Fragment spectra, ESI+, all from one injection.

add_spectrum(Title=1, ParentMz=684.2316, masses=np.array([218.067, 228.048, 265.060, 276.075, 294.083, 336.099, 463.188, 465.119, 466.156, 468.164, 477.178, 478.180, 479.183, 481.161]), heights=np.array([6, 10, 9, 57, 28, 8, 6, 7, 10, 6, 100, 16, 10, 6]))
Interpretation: Formula candidates: C38H35N3NaO8+ (score 0.31, explains 97%). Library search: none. RT 0.9 min.

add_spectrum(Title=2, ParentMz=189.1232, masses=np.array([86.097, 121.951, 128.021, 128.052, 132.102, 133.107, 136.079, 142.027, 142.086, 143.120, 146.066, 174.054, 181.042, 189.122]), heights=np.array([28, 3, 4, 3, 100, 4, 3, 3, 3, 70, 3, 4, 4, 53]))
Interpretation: C8H17N2O3+; most likely C8H16N2O3 as [M+H]+. No structure assigned. This scan alone may not settle the call. RT 0.9 min.
Assigned peaks: 132.102: C6H14NO2+ (loss of C2H3NO) | 189.122: precursor
Chance of each structure for C8H16N2O3 [M+H]+: 0.15 Gly-Ile, CCC(C)C(NC(=O)CN)C(=O)O | 0.85 not listed

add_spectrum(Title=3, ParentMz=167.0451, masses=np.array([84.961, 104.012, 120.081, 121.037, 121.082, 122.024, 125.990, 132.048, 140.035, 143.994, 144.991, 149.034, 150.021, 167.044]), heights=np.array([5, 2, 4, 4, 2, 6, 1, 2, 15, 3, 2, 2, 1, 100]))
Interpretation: Tentatively 6-carbamoylpyridine-2-carboxylic acid, NC(=O)c1cccc(C(=O)O)n1 (C7H6N2O3, [M+H]+). Class: Pyridines and derivatives. This scan alone may not settle the call. RT 1.0 min.
Assigned peaks: 122.024: C6H4NO2+ (loss of CH3NO) | 140.035: C6H6NO3+ (loss of HCN) | 149.034: C7H5N2O2+ (loss of H2O) | 167.044: precursor
Chance of each structure for C7H6N2O3 [M+H]+: 0.66 6-carbamoylpyridine-2-carboxylic acid, NC(=O)c1cccc(C(=O)O)n1 | 0.34 not listed

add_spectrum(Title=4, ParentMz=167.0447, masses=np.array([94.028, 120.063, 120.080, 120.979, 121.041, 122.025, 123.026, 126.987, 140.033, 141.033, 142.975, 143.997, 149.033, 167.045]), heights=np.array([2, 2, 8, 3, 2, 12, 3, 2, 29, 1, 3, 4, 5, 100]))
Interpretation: Composition C7H7N2O3+; not identified further. This scan alone may not settle the call. RT 1.0 min.

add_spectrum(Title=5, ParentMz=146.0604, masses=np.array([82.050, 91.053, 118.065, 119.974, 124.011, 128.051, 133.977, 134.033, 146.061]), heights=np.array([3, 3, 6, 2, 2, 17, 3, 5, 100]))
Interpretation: Composition C9H8NO+; not identified further. This scan alone may not settle the call. RT 1.0 min.

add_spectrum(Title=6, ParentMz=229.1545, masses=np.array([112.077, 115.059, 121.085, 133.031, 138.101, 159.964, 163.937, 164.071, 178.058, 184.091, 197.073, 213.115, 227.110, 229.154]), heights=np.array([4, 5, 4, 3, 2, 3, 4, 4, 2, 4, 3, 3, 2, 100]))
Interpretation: Ion formula probably C11H21N2O3+. This scan alone may not settle the call. RT 1.0 min.

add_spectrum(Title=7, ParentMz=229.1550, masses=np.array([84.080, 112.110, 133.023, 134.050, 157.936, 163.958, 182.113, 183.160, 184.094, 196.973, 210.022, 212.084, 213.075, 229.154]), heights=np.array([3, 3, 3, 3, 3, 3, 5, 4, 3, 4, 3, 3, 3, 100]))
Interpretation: Ion formula probably C11H21N2O3+. This scan alone may not settle the call. RT 1.0 min.

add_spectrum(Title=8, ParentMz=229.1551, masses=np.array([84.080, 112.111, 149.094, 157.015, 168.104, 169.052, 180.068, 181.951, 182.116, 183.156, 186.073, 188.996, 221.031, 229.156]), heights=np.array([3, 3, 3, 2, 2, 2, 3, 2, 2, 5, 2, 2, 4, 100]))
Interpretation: Ion formula probably C11H21N2O3+. This scan alone may not settle the call. RT 1.0 min.

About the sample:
Organism or sample type: Homo sapiens
MS platform: maXis impact HD
Sample: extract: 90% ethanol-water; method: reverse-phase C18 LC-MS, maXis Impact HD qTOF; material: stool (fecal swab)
Data set: American Gut Phase 1 - Metabolomics
